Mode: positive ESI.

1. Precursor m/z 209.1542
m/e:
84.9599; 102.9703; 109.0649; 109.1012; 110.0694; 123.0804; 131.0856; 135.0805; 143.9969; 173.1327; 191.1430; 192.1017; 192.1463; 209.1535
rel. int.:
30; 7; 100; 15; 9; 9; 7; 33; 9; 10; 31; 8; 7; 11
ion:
-; -; C7H9O+; C8H13+; -; C8H11O+ (loss of C5H10O); C10H11+ (loss of C3H10O2); C9H11O+ (loss of C4H10O); -; C13H17+ (loss of 2 H2O); C13H19O+ (loss of H2O); -; -; C13H21O2+ (precursor)
Result: Ion C13H21O2+, likely [M+H]+ of C13H20O2; structure open. RT = 3.2 min

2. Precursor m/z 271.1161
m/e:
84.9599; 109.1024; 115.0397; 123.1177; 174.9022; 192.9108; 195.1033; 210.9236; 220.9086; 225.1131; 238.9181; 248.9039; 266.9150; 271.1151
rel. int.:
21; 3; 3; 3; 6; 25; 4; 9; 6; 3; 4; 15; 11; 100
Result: Likely inorganic or metal-containing ion. RT = 3.2 min

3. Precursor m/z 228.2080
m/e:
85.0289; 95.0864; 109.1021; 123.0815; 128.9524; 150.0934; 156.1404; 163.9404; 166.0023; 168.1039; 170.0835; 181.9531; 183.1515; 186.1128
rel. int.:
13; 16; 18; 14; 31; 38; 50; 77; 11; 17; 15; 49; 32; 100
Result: Ion formula probably C12H26N3O+. This scan alone may not settle the call. RT = 3.0 min

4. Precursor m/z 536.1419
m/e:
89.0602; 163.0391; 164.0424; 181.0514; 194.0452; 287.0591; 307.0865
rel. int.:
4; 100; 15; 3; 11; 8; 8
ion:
-; C9H7O3+; -; -; C9H8NO4+; -; -
Result: Ion C24H26NO13+, likely [M+NH4]+ of C24H22O13; structure open. RT = 2.9 min

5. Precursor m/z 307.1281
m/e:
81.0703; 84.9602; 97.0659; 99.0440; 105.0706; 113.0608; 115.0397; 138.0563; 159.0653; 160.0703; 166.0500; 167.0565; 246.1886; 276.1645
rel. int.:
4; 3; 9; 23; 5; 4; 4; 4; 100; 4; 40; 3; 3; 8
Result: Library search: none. Formula candidates: C15H19N2O5+, score 0.12. By mass alone: 105.0706 C8H9+. RT = 3.0 min

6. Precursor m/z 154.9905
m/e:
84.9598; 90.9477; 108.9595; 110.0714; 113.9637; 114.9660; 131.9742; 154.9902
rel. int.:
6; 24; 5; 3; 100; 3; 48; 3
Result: Likely inorganic or metal-containing ion. RT = 3.2 min

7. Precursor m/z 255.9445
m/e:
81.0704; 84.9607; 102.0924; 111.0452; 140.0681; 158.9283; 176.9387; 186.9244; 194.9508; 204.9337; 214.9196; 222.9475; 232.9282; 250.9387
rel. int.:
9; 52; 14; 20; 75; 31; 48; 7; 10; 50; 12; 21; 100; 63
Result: Likely inorganic or metal-containing ion. RT = 3.0 min

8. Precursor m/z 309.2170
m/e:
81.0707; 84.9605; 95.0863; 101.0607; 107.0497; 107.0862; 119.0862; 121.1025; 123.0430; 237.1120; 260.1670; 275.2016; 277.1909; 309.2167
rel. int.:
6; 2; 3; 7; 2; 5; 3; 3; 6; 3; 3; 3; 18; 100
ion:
C6H9+; -; C7H11+; C5H9O2+; C7H7O+; C8H11+; C9H11+; -; -; -; -; -; C16H25N2O2+ (loss of CH4O); C17H29N2O3+ (precursor)
Result: Ion formula probably C17H29N2O3+. RT = 3.1 min

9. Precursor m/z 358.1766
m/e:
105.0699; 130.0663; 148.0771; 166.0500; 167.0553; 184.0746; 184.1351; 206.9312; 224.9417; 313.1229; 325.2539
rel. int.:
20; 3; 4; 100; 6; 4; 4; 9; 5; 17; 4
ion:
C8H9+; -; -; C8H8NO3+; -; -; -; -; -; -; -
Result: Ion C19H24N3O4+, likely [M+H]+ of C19H23N3O4; structure open. RT = 3.3 min

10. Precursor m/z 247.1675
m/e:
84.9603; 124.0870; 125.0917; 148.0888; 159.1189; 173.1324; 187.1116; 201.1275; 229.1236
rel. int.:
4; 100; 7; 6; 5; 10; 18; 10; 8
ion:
-; C6H10N3+; -; -; -; -; -; -; -
Result: Ion formula probably C12H19N6+. This scan alone may not settle the call. RT = 3.1 min

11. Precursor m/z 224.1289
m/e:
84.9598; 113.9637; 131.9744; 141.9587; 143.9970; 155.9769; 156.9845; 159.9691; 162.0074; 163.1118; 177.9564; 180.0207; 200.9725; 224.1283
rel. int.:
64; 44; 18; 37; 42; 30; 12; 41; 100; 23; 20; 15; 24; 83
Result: Ion formula probably C12H18NO3+. This spectrum alone may not be enough to confirm it. Some main peaks are unassigned, so the spectrum may be mixed. RT = 3.0 min

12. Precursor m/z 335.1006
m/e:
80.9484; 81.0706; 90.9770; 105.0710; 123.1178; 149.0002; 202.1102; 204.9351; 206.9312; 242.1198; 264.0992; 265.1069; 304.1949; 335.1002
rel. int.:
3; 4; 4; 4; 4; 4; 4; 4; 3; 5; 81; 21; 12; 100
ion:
-; C6H9+; -; -; -; -; -; -; -; -; C15H15NNaO2+ (loss of C2HNO2); C15H16NNaO2+•; -; C17H16N2NaO4+ (precursor)
Result: Ion formula probably C17H16N2NaO4+. Another ion of the same compound would help confirm this. RT = 3.3 min

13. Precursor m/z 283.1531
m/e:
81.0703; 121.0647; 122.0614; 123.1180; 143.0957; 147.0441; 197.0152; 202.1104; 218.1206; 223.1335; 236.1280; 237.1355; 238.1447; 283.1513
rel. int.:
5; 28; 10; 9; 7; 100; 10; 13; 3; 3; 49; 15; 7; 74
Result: Ion formula probably C13H24NaO5+. This scan alone may not settle the call. RT = 3.1 min

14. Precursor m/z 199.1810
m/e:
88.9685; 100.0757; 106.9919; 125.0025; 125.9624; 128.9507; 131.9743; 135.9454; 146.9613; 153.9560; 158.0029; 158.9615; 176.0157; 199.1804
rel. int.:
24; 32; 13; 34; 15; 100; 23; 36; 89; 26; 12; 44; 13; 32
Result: Ion formula probably C11H23N2O+. This spectrum alone may not be enough to confirm it. Some main peaks are unassigned, so the spectrum may be mixed. RT = 3.1 min

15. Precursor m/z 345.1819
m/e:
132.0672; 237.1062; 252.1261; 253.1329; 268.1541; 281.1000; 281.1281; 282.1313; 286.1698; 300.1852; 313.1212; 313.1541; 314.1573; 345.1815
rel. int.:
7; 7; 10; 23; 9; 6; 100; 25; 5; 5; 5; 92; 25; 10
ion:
-; -; C16H16N2O+•; C16H17N2O+ (loss of C3H8O3); C14H22NO4+ (loss of C5H3N); -; C17H17N2O2+ (loss of C2H8O2); -; -; -; -; C18H21N2O3+ (loss of CH4O); -; C19H25N2O4+ (precursor)
Result: Ion C19H25N2O4+, likely [M+H]+ of C19H24N2O4; structure open. RT = 3.0 min

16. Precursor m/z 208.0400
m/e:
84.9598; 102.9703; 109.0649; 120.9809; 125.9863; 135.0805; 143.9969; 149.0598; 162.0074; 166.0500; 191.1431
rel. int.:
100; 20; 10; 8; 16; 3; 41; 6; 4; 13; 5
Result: Reads as calcium adduct ion (CaC7H10N3O2+). RT = 3.2 min

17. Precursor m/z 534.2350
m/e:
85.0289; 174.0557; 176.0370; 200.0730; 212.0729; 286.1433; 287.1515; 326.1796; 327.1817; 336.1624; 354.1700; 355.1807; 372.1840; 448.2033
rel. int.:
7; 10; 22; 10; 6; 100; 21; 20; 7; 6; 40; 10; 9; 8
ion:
C4H5O2+; C10H8NO2+; -; -; -; C17H20NO3+; C15H19N4O2+; C23H22N2+•; -; -; -; C24H23N2O+; -; -
Result: Ion formula probably C28H32N5O6+. Another ion of the same compound would help confirm this. RT = 3.3 min

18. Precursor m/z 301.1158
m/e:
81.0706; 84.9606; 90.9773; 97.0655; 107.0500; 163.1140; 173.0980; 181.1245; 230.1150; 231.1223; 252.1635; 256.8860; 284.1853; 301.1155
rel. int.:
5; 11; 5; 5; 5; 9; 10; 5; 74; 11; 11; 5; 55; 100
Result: Ion formula probably C14H18N2NaO4+. This spectrum alone may not be enough to confirm it. RT = 3.2 min

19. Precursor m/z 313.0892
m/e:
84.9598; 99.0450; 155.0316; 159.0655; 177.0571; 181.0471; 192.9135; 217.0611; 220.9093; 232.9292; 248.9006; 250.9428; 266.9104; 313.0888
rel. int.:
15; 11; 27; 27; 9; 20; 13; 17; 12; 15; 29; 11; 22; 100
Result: Ion formula probably C12H18NaO8+. RT = 3.0 min

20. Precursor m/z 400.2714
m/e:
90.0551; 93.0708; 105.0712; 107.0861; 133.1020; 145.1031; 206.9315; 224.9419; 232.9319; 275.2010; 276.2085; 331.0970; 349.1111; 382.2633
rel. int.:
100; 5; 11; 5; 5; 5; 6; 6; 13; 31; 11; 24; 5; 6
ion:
C3H8NO2+; C7H9+; -; C8H11+; C10H13+; -; -; -; -; C18H27O2+; C18H28O2+•; -; -; -
Result: Ion formula probably C21H38NO6+. This scan alone may not settle the call. RT = 3.2 min

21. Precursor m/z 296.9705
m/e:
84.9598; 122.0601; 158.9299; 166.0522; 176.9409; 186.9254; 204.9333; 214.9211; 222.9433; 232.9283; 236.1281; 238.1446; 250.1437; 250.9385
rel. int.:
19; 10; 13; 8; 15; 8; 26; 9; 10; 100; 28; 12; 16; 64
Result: Likely inorganic or metal-containing ion. RT = 3.2 min

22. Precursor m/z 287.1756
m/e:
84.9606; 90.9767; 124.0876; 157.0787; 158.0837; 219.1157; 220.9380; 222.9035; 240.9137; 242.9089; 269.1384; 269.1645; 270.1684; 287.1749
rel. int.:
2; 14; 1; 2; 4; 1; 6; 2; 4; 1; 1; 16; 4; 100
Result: Ion formula probably C17H23N2O2+. This scan alone may not settle the call. RT = 3.1 min

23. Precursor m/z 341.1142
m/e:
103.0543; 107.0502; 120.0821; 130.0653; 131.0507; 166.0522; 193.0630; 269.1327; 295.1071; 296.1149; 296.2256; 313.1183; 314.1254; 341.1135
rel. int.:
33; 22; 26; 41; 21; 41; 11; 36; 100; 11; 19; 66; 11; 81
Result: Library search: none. Formula: undetermined. Precursor loses CO to 313.1183. By mass alone: 130.0653 C9H8N+, 103.0543 C8H7+. RT = 2.9 min

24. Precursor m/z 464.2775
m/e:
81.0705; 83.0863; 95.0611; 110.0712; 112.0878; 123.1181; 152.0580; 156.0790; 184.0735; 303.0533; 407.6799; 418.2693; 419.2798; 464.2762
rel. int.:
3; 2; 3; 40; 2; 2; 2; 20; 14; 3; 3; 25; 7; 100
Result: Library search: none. Formula candidates: C24H38N3O6+, score 0.13. By mass alone: 110.0712 C5H8N3+, 95.0611 C5H7N2+, 81.0705 C6H9+. RT = 3.2 min

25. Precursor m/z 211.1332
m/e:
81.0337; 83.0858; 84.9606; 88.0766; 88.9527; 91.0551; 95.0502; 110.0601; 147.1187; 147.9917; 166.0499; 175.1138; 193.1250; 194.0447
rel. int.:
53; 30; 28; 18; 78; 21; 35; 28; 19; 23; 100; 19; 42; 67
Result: Ion formula C12H19O3+; adduct and structure open. This scan alone may not settle the call. Some main peaks are unassigned, so the spectrum may be mixed. RT = 3.1 min

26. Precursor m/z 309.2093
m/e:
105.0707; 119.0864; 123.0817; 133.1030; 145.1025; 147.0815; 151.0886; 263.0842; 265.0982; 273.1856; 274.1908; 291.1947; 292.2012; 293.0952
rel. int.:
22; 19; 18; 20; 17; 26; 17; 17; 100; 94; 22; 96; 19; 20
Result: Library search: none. Formula: undetermined. By mass alone: 119.0864 C9H11+, 105.0707 C8H9+. RT = 3.3 min

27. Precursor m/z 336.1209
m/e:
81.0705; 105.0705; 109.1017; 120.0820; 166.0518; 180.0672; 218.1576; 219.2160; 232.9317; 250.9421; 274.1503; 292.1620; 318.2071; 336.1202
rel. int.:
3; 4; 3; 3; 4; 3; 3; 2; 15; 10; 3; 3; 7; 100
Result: Ion formula C18H19NNaO4+; adduct and structure open. Another ion of the same compound would help confirm this. RT = 3.1 min

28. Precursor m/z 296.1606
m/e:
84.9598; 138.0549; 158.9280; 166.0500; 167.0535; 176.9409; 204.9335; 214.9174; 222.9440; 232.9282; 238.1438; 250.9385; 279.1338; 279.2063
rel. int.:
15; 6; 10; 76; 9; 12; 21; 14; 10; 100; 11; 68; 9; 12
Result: Likely inorganic or metal-containing ion. RT = 3.2 min

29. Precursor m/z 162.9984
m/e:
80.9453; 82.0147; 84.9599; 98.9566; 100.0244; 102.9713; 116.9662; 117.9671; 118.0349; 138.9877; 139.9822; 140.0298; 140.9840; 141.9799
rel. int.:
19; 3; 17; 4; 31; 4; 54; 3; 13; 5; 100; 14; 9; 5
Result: Likely inorganic or metal-containing ion. This scan alone may not settle the call. RT = 3.1 min

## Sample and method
Source: Zea mays
Instrument: Q-Exactive
Preparation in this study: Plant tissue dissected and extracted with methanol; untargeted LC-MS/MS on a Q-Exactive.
Extract: methanol
Treatment: untreated control
Material: corn plant tissue
Project: Corn-Bacillus Interaction V
